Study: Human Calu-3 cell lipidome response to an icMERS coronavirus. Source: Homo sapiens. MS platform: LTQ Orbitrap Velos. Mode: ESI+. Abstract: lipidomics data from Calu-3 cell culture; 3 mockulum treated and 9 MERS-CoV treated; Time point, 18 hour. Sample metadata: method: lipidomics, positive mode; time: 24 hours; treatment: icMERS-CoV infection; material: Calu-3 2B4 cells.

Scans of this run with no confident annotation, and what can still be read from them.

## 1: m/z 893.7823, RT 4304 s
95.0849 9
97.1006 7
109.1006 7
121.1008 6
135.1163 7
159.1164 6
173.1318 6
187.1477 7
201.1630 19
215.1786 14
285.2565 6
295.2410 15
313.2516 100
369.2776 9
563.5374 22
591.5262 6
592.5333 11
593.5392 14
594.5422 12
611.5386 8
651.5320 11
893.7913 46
Fragments with one fitting formula: 173.1318 C13H17+, 159.1164 C12H15+, 135.1163 C10H15+, 121.1008 C9H13+, 109.1006 C8H13+, 97.1006 C7H13+, 95.0849 C7H11+.

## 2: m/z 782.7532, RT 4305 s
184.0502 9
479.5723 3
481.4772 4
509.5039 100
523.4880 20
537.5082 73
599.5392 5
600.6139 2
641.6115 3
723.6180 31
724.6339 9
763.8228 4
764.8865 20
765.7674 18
Ion formula probably C49H100NO5+.

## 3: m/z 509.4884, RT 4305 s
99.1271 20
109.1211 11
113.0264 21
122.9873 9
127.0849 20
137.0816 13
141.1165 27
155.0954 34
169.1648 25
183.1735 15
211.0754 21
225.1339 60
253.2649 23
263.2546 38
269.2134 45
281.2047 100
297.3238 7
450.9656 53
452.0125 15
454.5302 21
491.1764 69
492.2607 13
Ion formula probably C33H65O3+. This scan alone may not settle the call. Some main peaks are unassigned, so the spectrum may be mixed.

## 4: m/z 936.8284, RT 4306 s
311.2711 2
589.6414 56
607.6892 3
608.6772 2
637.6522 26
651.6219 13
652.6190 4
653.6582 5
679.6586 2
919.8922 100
Ion formula probably C61H110NO5+. This scan alone may not settle the call.

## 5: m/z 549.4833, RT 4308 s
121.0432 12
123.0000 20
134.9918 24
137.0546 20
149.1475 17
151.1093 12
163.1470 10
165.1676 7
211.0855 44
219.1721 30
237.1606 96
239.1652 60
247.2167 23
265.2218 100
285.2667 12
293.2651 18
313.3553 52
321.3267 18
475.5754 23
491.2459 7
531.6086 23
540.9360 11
Composition C35H65O4+; not identified further. This scan alone may not settle the call.

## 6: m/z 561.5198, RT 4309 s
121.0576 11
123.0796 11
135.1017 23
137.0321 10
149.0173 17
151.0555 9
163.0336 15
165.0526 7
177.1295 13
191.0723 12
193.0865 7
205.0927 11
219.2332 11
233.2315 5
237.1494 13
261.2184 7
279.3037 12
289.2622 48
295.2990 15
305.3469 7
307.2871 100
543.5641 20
Ion formula probably C37H69O3+. Another ion of the same compound would help confirm this. Some main peaks are unassigned, so the spectrum may be mixed.

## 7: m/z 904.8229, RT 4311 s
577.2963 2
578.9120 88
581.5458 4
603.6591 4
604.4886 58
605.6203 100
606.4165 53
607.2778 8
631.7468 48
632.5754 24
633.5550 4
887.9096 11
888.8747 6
Composition C57H110NO6+; not identified further. This scan alone may not settle the call. Some main peaks are unassigned, so the spectrum may be mixed.

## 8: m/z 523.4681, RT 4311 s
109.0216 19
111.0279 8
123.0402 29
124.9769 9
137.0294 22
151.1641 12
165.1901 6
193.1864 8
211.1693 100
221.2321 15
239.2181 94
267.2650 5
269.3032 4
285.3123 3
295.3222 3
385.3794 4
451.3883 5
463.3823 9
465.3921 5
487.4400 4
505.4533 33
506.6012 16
Ion formula probably C33H63O4+.

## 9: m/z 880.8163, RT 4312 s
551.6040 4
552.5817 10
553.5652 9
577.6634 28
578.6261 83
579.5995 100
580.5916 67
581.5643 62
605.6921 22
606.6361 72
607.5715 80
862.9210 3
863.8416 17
Ion formula probably C55H108NO6+. The selected precursor is its M+2 isotope peak.

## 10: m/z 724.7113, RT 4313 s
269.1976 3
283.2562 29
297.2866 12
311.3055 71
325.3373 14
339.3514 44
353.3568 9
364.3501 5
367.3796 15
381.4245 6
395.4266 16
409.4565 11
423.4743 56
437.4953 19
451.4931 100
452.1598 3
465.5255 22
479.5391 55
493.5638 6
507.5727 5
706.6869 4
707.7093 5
Ion formula probably C46H94NO4+. This scan alone may not settle the call.

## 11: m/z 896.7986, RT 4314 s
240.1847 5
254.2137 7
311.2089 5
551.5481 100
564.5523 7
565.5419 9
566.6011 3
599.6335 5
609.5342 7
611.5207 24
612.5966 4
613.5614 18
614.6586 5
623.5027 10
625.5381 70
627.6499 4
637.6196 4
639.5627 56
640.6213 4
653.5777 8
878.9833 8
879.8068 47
Ion formula probably C58H106NO5+. This scan alone may not settle the call.

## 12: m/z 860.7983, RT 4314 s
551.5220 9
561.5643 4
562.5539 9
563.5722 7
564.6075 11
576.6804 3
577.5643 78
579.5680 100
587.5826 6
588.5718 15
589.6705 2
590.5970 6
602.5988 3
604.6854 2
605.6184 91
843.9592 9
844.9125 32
Ion formula probably C55H106NO5+. This scan alone may not settle the call.
Assigned peaks: m/z 562.5539 C37H72NO2+ | m/z 563.5722 C38H75O2+ | m/z 564.6075 C38H78NO+ | m/z 579.5680 C38H75O3+ | m/z 588.5718 C39H74NO2+ | m/z 605.6184 C41H81O2+
Possible structures for C55H102O5 [M+NH4]+ (probability): 3,4,5-trihexadecoxybenzoic acid, CCCCCCCCCCCCCCCCOc1cc(C(=O)O)cc(OCCCCCCCCCCCCCCCC)c1OCCCCCCCCCCCCCCCC 0.21 | not listed 0.79

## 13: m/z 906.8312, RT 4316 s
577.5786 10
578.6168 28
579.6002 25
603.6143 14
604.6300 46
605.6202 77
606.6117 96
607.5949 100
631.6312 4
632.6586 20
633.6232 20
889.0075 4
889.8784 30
Composition C57H110NO6+; not identified further. The selected precursor is its M+2 isotope peak.

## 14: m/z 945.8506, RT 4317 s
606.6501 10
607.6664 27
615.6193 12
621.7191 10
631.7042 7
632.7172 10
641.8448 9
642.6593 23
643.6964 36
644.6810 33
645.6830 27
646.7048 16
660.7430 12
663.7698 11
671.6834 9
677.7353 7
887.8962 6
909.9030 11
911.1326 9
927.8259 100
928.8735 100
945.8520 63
Ion formula probably C59H113N2O6+. Another ion of the same compound would help confirm this.

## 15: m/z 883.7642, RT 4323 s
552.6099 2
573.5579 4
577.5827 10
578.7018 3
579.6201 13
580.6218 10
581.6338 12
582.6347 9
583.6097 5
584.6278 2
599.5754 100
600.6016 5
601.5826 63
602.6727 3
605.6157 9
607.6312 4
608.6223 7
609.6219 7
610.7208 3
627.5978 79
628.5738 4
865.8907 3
Composition C55H104NaO6+; not identified further. This scan alone may not settle the call.

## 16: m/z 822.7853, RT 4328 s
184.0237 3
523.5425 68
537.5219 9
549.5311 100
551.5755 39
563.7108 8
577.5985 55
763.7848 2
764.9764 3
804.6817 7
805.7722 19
Ion formula probably C52H104NO5+.

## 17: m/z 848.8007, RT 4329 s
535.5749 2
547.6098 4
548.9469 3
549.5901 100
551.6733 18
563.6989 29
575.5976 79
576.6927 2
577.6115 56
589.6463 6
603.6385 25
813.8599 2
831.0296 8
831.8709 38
Ion formula probably C54H106NO5+. This scan alone may not settle the call.

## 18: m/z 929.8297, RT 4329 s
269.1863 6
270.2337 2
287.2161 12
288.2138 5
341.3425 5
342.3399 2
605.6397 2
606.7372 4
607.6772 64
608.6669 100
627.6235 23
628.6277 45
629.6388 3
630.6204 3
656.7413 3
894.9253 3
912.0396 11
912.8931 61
Ion formula probably C59H110NO6+. The selected precursor is its M+1 isotope peak.

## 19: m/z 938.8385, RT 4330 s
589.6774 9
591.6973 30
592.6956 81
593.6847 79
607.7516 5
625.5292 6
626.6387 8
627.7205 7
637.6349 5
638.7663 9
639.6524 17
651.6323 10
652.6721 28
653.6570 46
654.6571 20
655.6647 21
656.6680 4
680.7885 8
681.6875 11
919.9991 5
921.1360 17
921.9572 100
Ion formula probably C61H110NO5+. The selected precursor is its M+2 isotope peak.

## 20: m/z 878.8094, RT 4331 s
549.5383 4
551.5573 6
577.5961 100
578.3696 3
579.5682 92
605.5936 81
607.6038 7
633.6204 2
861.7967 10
Ion formula probably C55H108NO6+. This scan alone may not settle the call.

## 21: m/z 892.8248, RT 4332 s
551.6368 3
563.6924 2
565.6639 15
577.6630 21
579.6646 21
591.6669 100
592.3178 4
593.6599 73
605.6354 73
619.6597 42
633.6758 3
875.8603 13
Ion formula probably C56H110NO6+.
Assigned peaks: m/z 577.6630 C41H85+ | m/z 593.6599 C41H85O+

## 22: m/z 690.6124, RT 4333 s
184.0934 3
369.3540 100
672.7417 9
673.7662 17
Ion formula probably C47H80NO2+.
